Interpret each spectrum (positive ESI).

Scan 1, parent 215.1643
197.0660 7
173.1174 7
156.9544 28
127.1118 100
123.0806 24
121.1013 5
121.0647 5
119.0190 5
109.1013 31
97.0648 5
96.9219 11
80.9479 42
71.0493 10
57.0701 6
Ion formula probably C12H23O3+. Eluted at 3.0 min.
Annotated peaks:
- m/z 173.1174 C9H17O3+ (loss of C3H6)
- m/z 127.1118 C8H15O+ (loss of C4H8O2)
- m/z 121.1013 C9H13+ (loss of C3H10O3)
- m/z 109.1013 C8H13+ (loss of C4H10O3)
- m/z 97.0648 C6H9O+ (loss of C6H14O2)
- m/z 71.0493 C4H7O+ (loss of C8H16O2)
- m/z 57.0701 C4H9+ (loss of C8H14O3)

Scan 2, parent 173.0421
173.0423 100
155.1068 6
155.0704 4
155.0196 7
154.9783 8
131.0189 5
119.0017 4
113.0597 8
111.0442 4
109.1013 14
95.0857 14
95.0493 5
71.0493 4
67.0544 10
Low-mass fragments fit 71.0493 C4H7O+. Eluted at 2.9 min.

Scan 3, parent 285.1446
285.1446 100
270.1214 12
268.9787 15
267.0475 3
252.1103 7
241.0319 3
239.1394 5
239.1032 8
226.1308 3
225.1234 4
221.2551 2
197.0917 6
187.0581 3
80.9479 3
Ion formula probably C13H21N2O5+. Eluted at 3.1 min.
Annotated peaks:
- m/z 285.1446 precursor
- m/z 270.1214 C12H18N2O5+•
- m/z 252.1103 C12H16N2O4+•
- m/z 239.1394 C12H19N2O3+ (loss of CH2O2)
- m/z 239.1032 C11H15N2O4+ (loss of C2H6O)
- m/z 226.1308 C11H18N2O3+•
- m/z 225.1234 C11H17N2O3+ (loss of C2H4O2)
- m/z 197.0917 C9H13N2O3+ (loss of C4H8O2)

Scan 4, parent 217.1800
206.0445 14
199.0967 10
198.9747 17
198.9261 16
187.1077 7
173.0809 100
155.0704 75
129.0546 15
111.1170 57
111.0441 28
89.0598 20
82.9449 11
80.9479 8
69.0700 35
Likely formula C12H24O3 ([M+H]+, ion C12H25O3+). Eluted at 3.1 min.

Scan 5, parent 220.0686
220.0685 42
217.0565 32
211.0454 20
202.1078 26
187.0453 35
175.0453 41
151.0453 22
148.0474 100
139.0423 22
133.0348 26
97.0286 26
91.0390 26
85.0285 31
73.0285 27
Low-mass fragments fit 97.0286 C5H5O2+, 91.0390 C3H7O3+, 85.0285 C4H5O2+, 73.0285 C3H5O2+. Eluted at 3.0 min.

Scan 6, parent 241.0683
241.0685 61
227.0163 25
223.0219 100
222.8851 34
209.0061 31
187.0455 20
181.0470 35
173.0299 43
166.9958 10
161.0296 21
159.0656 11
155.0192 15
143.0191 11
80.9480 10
Ion formula C9H14NaO6+; adduct and structure open. Eluted at 3.0 min.

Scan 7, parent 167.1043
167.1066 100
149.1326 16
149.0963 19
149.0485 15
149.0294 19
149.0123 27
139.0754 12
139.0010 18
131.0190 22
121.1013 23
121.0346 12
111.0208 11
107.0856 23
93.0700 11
Ion formula C10H15O2+; adduct and structure open. Eluted at 2.9 min.
Annotated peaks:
- m/z 167.1066 precursor
- m/z 149.0963 C10H13O+ (loss of H2O)
- m/z 139.0754 C8H11O2+ (loss of C2H4)
- m/z 121.1013 C9H13+ (loss of CH2O2)
- m/z 107.0856 C8H11+ (loss of C2H4O2)
- m/z 93.0700 C7H9+ (loss of C3H6O2)

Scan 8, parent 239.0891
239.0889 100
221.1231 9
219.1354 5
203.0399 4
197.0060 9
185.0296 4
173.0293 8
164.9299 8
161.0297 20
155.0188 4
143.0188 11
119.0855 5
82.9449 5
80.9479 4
Ion formula probably C10H16NaO5+. Another ion of the same compound would help confirm this. Eluted at 3.0 min.

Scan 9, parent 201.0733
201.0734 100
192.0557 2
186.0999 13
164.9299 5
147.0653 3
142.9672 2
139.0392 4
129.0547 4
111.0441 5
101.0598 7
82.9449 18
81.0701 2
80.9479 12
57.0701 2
Ion formula probably C7H14NaO5+. Eluted at 2.9 min.

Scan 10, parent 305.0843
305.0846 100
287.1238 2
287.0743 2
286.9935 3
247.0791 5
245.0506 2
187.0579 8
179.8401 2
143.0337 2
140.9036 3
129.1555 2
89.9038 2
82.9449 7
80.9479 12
Likely formula C10H18O9 ([M+Na]+, ion C10H18NaO9+). Eluted at 2.9 min.

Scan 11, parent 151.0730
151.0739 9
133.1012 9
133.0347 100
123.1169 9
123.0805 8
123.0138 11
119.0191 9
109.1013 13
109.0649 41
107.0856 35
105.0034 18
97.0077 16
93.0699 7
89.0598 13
Ion formula C9H11O2+; adduct and structure open. Eluted at 2.9 min.

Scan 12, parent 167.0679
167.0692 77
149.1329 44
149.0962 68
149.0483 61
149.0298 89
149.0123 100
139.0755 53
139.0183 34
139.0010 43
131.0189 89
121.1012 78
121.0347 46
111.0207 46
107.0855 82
Not annotated. Eluted at 2.9 min.

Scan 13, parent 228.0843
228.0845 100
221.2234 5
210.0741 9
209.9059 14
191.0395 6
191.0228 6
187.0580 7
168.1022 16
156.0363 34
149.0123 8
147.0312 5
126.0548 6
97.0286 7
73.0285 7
Ion formula probably C8H15NNaO5+. This spectrum alone may not be enough to confirm it. Eluted at 2.8 min.

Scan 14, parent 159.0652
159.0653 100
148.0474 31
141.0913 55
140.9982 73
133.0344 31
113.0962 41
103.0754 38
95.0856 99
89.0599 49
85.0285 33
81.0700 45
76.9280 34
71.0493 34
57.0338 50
Ion formula probably C7H11O4+. A better scan would help confirm this. Eluted at 3.0 min.

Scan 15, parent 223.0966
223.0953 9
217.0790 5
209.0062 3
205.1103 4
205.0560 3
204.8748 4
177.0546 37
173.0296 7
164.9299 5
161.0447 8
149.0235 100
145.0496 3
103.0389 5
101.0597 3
[M+H]+ of C12H14O4; best candidate, uncertain: Diethyl phthalate, CCOC(=O)c1ccccc1C(=O)OCC. Eluted at 2.8 min.
Structure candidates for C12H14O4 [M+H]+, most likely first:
- Diethyl phthalate, CCOC(=O)c1ccccc1C(=O)OCC 0.57
- something else 0.43
Annotated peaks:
- m/z 223.0953 precursor
- m/z 177.0546 C10H9O3+ (loss of C2H6O)
- m/z 149.0235 C8H5O3+ (loss of C4H10O)
- m/z 103.0389 C4H7O3+ (loss of C8H8O)

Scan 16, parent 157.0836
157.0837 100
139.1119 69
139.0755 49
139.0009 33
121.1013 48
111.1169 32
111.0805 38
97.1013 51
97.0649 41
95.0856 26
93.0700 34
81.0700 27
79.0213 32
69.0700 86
Likely formula C6H14O3 ([M+Na]+, ion C6H14NaO3+). Eluted at 2.9 min.

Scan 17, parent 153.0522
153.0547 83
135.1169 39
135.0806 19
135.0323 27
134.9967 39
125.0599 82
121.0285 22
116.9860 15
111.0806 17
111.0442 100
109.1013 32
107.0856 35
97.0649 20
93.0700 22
Low-mass fragments fit 111.0442 C6H7O2+, 97.0649 C6H9O+. Eluted at 2.9 min.

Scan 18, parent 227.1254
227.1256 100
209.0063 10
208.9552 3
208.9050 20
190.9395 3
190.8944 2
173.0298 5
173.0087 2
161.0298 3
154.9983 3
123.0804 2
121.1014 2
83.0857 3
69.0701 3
Ion formula probably C10H20NaO4+. Eluted at 2.9 min.

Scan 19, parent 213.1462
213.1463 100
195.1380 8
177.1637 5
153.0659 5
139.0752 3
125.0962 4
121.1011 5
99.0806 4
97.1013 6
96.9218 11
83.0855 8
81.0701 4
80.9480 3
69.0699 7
Ion formula probably C10H22NaO3+. Eluted at 3.0 min.

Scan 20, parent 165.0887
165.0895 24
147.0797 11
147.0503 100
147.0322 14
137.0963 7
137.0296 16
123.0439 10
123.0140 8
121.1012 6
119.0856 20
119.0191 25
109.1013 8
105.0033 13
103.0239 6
Low-mass fragments fit 109.1013 C8H13+. Eluted at 2.9 min.

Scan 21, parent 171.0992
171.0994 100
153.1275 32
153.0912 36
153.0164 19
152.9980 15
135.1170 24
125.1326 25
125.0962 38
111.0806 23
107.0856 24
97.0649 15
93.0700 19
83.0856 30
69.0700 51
Low-mass fragments fit 97.0649 C6H9O+. Eluted at 2.9 min.

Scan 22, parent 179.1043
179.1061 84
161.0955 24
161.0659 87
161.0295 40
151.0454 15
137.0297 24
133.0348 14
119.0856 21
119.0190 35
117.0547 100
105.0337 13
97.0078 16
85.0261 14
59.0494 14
Low-mass fragments fit 117.0547 C5H9O3+, 59.0494 C3H7O+. Eluted at 2.9 min.

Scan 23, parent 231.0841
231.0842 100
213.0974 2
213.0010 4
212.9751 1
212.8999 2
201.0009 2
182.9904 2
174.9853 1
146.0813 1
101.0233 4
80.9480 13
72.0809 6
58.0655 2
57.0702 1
Ion formula probably C8H16NaO6+. This spectrum alone may not be enough to confirm it. Eluted at 2.9 min.

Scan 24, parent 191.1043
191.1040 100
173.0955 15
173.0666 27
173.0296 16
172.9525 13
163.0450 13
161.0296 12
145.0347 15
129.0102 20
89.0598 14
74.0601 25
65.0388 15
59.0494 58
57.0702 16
Ion formula probably C10H16NaO2+. Eluted at 3.0 min.

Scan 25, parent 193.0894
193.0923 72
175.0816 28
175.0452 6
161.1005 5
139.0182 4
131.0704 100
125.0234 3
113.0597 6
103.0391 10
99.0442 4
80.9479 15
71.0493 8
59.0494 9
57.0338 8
Candidate ion formulas, none certain: C8H17O3S+ (56% of fragment height). The first would be C8H16O3S as [M+H]+. Under C8H17O3S+: fragment formulas: 131.0704 C6H11O3+, 113.0597 C6H9O2+, 103.0391 C4H7O3+, 71.0493 C4H7O+, 59.0494 C3H7O+, 57.0338 C3H5O+. Eluted at 3.0 min.

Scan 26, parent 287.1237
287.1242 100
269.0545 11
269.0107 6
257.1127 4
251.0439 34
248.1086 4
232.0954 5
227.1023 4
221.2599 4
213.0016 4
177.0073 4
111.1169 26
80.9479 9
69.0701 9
Losses from the precursor: CH2O to 257.1127, C2H4O2 to 227.1023. Low-mass fragments fit 111.1169 C8H15+, 69.0701 C5H9+. Eluted at 3.1 min.

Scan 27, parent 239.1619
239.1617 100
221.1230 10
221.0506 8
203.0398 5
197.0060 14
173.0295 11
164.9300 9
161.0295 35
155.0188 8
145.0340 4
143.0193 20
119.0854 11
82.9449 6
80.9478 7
Ion formula probably C12H24NaO3+. Another ion of the same compound would help confirm this. Eluted at 3.0 min.

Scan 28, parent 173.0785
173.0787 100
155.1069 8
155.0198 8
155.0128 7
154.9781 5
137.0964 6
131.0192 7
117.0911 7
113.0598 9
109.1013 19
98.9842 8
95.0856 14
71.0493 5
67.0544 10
Likely formula C6H14O4 ([M+Na]+, ion C6H14NaO4+). Eluted at 3.0 min.

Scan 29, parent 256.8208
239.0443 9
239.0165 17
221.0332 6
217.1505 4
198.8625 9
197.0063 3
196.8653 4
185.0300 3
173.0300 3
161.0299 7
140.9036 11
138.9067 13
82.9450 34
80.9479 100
Likely inorganic or metal-containing ion. Eluted at 3.1 min.

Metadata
Listed for the study as a whole: Synechococcus, environmental samples
Mass spectrometer: Q Exactive HF
Preparation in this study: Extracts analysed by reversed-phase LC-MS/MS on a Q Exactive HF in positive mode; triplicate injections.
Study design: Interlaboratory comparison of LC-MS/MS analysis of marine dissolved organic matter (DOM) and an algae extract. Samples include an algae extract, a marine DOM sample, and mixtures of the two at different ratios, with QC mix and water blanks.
Method: positive mode LC-MS/MS, Q Exactive HF
Dataset: DOM Interlab-LCMS 2021 - Lab24
